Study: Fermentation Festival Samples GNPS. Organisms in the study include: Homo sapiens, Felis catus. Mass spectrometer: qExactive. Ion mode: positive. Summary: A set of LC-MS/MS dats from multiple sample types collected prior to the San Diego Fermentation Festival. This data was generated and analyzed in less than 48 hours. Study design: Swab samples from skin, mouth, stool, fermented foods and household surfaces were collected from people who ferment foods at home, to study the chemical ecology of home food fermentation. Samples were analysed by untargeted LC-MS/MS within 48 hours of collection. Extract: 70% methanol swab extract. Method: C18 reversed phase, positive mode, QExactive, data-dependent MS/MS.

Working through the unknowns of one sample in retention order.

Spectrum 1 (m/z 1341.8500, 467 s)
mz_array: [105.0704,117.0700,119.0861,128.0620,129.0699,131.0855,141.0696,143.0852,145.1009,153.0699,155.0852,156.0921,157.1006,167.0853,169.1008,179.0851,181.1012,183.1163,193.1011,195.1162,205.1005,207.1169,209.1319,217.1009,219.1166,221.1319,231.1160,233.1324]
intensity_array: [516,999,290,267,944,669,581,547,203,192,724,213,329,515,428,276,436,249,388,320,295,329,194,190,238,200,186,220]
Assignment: Low-mass fragments fit 169.1008 C13H13+, 157.1006 C12H13+, 155.0852 C12H11+, 145.1009 C11H13+, 143.0852 C11H11+, 141.0696 C11H9+, 131.0855 C10H11+, 129.0699 C10H9+, 117.0700 C9H9+, 105.0704 C8H9+.

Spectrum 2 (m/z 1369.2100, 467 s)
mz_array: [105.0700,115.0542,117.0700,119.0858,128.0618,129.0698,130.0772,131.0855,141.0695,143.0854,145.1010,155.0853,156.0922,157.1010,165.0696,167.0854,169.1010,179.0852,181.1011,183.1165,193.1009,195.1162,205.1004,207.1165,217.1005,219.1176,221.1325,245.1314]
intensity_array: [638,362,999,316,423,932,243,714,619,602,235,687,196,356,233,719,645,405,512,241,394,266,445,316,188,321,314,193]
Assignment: Low-mass fragments fit 169.1010 C13H13+, 157.1010 C12H13+, 155.0853 C12H11+, 145.1010 C11H13+, 143.0854 C11H11+, 141.0695 C11H9+, 131.0855 C10H11+, 129.0698 C10H9+, 119.0858 C9H11+, 117.0700 C9H9+, 115.0542 C9H7+, 105.0700 C8H9+.

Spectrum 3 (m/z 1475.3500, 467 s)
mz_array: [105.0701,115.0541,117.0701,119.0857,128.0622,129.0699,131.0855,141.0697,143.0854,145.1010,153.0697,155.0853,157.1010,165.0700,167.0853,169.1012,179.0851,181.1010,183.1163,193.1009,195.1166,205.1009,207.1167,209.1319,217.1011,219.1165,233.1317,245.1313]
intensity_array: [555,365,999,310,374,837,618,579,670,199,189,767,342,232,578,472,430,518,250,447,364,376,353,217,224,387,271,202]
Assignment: Low-mass fragments fit 169.1012 C13H13+, 157.1010 C12H13+, 155.0853 C12H11+, 145.1010 C11H13+, 143.0854 C11H11+, 141.0697 C11H9+, 131.0855 C10H11+, 129.0699 C10H9+, 119.0857 C9H11+, 117.0701 C9H9+, 115.0541 C9H7+, 105.0701 C8H9+.

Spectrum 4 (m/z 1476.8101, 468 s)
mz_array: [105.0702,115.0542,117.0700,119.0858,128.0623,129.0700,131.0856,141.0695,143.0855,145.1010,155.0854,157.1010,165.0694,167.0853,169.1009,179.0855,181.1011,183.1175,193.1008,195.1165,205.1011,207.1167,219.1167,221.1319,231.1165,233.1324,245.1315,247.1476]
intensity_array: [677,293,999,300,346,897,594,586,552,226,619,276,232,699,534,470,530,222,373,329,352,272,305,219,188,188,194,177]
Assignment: Low-mass fragments fit 169.1009 C13H13+, 157.1010 C12H13+, 155.0854 C12H11+, 145.1010 C11H13+, 143.0855 C11H11+, 141.0695 C11H9+, 131.0856 C10H11+, 129.0700 C10H9+, 119.0858 C9H11+, 117.0700 C9H9+, 115.0542 C9H7+, 105.0702 C8H9+.

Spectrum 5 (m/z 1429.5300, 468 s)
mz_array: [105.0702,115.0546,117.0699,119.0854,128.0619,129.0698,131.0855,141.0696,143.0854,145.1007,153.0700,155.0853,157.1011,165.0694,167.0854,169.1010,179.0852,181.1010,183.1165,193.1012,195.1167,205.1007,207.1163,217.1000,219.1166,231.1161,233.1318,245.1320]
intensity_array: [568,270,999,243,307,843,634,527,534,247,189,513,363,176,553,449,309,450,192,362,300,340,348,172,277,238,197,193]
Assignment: Low-mass fragments fit 169.1010 C13H13+, 157.1011 C12H13+, 155.0853 C12H11+, 145.1007 C11H13+, 143.0854 C11H11+, 141.0696 C11H9+, 131.0855 C10H11+, 129.0698 C10H9+, 119.0854 C9H11+, 117.0699 C9H9+, 115.0546 C9H7+, 105.0702 C8H9+.

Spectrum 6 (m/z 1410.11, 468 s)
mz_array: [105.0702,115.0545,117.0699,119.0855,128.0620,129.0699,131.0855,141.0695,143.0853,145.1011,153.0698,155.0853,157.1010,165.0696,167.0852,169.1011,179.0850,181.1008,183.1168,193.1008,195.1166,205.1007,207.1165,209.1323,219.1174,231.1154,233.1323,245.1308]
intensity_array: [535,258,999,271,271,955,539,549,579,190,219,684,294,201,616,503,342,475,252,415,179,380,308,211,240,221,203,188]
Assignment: Low-mass fragments fit 169.1011 C13H13+, 157.1010 C12H13+, 155.0853 C12H11+, 145.1011 C11H13+, 143.0853 C11H11+, 141.0695 C11H9+, 131.0855 C10H11+, 129.0699 C10H9+, 119.0855 C9H11+, 117.0699 C9H9+, 115.0545 C9H7+, 105.0702 C8H9+.

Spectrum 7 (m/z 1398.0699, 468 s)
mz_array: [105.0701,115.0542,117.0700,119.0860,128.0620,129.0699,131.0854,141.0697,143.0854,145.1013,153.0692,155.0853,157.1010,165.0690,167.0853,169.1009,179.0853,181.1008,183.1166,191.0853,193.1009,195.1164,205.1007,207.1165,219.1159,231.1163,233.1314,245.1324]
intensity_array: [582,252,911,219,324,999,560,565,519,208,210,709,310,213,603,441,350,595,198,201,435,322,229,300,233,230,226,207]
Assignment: Low-mass fragments fit 169.1009 C13H13+, 157.1010 C12H13+, 155.0853 C12H11+, 145.1013 C11H13+, 143.0854 C11H11+, 141.0697 C11H9+, 131.0854 C10H11+, 129.0699 C10H9+, 119.0860 C9H11+, 117.0700 C9H9+, 115.0542 C9H7+, 105.0701 C8H9+.

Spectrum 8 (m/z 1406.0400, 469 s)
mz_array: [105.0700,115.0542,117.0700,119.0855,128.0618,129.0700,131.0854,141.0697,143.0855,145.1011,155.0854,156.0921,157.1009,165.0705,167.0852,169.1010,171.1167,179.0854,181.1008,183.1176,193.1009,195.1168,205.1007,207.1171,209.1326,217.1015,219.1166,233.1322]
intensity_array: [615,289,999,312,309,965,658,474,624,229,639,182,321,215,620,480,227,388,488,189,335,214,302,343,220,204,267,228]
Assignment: Low-mass fragments fit 171.1167 C13H15+, 169.1010 C13H13+, 157.1009 C12H13+, 155.0854 C12H11+, 145.1011 C11H13+, 143.0855 C11H11+, 141.0697 C11H9+, 131.0854 C10H11+, 129.0700 C10H9+, 119.0855 C9H11+, 117.0700 C9H9+, 115.0542 C9H7+, 105.0700 C8H9+.

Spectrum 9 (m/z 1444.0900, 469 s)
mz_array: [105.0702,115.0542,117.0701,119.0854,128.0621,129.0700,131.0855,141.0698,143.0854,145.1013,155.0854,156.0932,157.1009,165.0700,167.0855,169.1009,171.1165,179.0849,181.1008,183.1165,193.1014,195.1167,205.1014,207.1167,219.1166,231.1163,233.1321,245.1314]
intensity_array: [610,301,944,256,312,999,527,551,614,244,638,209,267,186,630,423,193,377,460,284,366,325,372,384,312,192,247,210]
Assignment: Low-mass fragments fit 171.1165 C13H15+, 169.1009 C13H13+, 157.1009 C12H13+, 155.0854 C12H11+, 145.1013 C11H13+, 143.0854 C11H11+, 141.0698 C11H9+, 131.0855 C10H11+, 129.0700 C10H9+, 119.0854 C9H11+, 117.0701 C9H9+, 115.0542 C9H7+, 105.0702 C8H9+.

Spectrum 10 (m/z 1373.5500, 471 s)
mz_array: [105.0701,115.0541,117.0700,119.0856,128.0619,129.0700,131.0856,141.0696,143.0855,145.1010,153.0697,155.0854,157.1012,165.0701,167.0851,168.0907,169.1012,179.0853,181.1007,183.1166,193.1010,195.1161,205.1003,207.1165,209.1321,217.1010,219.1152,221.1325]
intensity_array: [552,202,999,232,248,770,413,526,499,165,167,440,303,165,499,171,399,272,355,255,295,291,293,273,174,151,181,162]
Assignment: Low-mass fragments fit 169.1012 C13H13+, 157.1012 C12H13+, 155.0854 C12H11+, 145.1010 C11H13+, 143.0855 C11H11+, 141.0696 C11H9+, 131.0856 C10H11+, 129.0700 C10H9+, 119.0856 C9H11+, 117.0700 C9H9+, 115.0541 C9H7+, 105.0701 C8H9+.

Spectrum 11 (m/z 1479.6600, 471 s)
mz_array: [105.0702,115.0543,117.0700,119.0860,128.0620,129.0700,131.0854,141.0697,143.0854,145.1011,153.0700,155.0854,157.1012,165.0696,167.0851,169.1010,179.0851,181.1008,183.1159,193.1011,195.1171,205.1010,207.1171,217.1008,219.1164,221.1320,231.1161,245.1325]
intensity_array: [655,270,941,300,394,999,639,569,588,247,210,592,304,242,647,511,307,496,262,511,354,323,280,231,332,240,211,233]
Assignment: Low-mass fragments fit 169.1010 C13H13+, 157.1012 C12H13+, 155.0854 C12H11+, 145.1011 C11H13+, 143.0854 C11H11+, 141.0697 C11H9+, 131.0854 C10H11+, 129.0700 C10H9+, 119.0860 C9H11+, 117.0700 C9H9+, 115.0543 C9H7+, 105.0702 C8H9+.

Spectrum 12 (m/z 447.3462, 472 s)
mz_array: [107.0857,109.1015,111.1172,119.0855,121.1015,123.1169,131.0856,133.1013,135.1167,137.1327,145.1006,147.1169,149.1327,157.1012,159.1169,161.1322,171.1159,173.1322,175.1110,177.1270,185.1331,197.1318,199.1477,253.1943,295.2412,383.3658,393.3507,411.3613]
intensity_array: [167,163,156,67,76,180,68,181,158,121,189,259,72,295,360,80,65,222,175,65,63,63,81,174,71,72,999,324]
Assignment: Low-mass fragments fit 173.1322 C13H17+, 161.1322 C12H17+, 159.1169 C12H15+, 157.1012 C12H13+, 149.1327 C11H17+, 147.1169 C11H15+, 145.1006 C11H13+, 137.1327 C10H17+, 135.1167 C10H15+, 133.1013 C10H13+, 131.0856 C10H11+, 123.1169 C9H15+, 119.0855 C9H11+, 111.1172 C8H15+, 109.1015 C8H13+, 107.0857 C8H11+.

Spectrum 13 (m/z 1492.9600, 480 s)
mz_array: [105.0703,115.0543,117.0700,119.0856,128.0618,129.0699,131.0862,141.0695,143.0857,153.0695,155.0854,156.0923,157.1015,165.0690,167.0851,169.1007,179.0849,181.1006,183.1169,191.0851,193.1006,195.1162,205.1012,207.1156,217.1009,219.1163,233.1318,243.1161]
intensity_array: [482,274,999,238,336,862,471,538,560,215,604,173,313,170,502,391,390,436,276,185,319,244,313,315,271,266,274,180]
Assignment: Low-mass fragments fit 169.1007 C13H13+, 157.1015 C12H13+, 155.0854 C12H11+, 143.0857 C11H11+, 141.0695 C11H9+, 129.0699 C10H9+, 119.0856 C9H11+, 117.0700 C9H9+, 115.0543 C9H7+, 105.0703 C8H9+.

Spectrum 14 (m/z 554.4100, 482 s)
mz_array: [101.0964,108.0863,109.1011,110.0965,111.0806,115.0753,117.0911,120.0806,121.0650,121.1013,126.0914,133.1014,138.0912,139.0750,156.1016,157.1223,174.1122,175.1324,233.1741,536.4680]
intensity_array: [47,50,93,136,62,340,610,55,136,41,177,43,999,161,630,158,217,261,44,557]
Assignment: Low-mass fragments fit 174.1122 C8H16NO3+, 157.1223 C9H17O2+, 156.1016 C8H14NO2+, 138.0912 C8H12NO+, 126.0914 C7H12NO+, 121.0650 C8H9O+, 120.0806 C8H10N+, 117.0911 C6H13O2+, 115.0753 C6H11O2+, 111.0806 C7H11O+, 110.0965 C7H12N+, 109.1011 C8H13+.

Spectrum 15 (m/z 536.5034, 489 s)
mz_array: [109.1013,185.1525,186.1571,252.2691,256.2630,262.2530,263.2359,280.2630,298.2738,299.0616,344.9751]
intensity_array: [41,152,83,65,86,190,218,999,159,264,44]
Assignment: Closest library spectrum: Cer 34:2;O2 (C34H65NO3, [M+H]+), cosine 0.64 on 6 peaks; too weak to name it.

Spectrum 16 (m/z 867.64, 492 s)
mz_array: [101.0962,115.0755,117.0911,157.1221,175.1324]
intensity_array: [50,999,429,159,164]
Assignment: Low-mass fragments fit 157.1221 C9H17O2+, 117.0911 C6H13O2+, 115.0755 C6H11O2+, 101.0962 C6H13O+.

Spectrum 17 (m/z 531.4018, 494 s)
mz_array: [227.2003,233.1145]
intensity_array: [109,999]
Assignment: No confident match or formula.

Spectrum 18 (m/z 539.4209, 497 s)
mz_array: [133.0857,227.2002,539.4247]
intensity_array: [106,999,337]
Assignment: Low-mass fragments fit 133.0857 C6H13O3+.

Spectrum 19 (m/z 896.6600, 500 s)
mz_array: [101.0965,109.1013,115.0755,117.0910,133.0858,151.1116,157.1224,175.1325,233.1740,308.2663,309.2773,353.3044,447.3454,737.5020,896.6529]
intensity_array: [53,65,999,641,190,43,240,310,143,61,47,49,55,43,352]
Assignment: Low-mass fragments fit 157.1224 C9H17O2+, 133.0858 C6H13O3+, 117.0910 C6H13O2+, 115.0755 C6H11O2+, 109.1013 C8H13+, 101.0965 C6H13O+. Often a marker: 133.0858 (polyethylene glycol unit); isomers are possible.
